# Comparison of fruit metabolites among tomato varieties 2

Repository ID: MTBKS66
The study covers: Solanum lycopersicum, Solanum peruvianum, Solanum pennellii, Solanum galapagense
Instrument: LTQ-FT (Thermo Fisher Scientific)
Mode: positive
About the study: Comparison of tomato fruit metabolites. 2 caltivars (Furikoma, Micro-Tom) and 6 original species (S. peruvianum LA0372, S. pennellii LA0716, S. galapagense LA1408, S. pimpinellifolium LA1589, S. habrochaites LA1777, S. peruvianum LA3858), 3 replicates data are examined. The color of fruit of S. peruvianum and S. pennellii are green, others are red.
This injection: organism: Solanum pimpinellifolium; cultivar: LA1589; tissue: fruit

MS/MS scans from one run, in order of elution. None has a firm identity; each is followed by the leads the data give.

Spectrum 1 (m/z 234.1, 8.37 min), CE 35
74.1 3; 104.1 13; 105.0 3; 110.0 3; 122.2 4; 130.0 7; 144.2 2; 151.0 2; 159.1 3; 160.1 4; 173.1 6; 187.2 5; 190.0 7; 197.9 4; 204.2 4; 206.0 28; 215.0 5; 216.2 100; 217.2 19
Best ion formula, uncertain: C8H12NO7+. Another ion of the same compound would help confirm this.

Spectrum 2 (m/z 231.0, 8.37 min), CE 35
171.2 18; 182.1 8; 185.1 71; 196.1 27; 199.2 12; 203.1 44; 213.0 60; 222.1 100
Best ion formula, uncertain: C6H8KO7+. Another ion of the same compound would help confirm this.

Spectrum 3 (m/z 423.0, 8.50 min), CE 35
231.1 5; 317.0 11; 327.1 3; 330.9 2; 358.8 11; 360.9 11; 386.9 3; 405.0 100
Likely inorganic or metal-containing ion. (p = 0.65)

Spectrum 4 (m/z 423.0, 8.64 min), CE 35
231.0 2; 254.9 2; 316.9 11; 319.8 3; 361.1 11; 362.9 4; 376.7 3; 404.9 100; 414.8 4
Likely inorganic or metal-containing ion. (p = 0.65)

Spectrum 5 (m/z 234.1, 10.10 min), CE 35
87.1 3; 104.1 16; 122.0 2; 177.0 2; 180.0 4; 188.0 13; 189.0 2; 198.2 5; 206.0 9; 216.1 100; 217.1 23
Best ion formula, uncertain: C8H12NO7+. Another ion of the same compound would help confirm this.

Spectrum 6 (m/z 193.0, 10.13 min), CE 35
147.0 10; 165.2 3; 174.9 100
Composition C6H9O7+; not identified further. A better scan would help confirm this.

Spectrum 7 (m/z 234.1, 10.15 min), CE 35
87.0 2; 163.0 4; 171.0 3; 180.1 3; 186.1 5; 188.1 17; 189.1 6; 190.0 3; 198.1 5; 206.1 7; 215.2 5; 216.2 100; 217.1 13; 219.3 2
Best ion formula, uncertain: C8H12NO7+. Another ion of the same compound would help confirm this.

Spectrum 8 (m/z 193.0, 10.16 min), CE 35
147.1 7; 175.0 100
Composition C6H9O7+; not identified further. A better scan would help confirm this.

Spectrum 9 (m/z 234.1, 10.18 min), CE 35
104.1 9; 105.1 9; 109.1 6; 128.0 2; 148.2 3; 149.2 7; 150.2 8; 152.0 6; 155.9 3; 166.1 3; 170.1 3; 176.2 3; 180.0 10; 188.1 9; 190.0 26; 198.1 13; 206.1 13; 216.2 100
Best ion formula, uncertain: C8H12NO7+. Another ion of the same compound would help confirm this.

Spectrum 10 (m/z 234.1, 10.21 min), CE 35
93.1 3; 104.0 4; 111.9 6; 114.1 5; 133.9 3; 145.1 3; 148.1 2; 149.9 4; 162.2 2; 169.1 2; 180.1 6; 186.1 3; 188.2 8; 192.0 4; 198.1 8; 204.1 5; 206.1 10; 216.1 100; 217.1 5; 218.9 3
Best ion formula, uncertain: C8H12NO7+. Another ion of the same compound would help confirm this.

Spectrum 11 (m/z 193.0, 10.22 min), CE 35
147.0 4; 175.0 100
Best ion formula, uncertain: C6H9O7+. A better scan would help confirm this.

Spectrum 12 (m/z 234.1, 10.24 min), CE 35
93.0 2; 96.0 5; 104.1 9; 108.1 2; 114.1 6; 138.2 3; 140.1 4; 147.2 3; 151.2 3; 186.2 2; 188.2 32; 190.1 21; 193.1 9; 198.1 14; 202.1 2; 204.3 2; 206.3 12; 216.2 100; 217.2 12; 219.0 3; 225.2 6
Best ion formula, uncertain: C8H12NO7+. Another ion of the same compound would help confirm this.

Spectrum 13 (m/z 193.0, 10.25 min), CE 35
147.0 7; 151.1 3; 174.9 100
Likely inorganic or metal-containing ion. (p = 0.65)

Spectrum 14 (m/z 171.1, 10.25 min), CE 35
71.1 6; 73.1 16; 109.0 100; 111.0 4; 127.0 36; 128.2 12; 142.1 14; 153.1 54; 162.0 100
Best ion formula, uncertain: C7H11N2O3+.

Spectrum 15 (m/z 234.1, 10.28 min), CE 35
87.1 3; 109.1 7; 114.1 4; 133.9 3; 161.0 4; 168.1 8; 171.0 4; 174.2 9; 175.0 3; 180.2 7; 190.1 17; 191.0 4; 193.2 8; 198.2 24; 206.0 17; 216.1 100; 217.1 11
Best ion formula, uncertain: C8H12NO7+. Another ion of the same compound would help confirm this.

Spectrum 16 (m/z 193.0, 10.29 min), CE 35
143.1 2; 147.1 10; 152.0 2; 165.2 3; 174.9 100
Best ion formula, uncertain: C6H9O7+. A better scan would help confirm this.
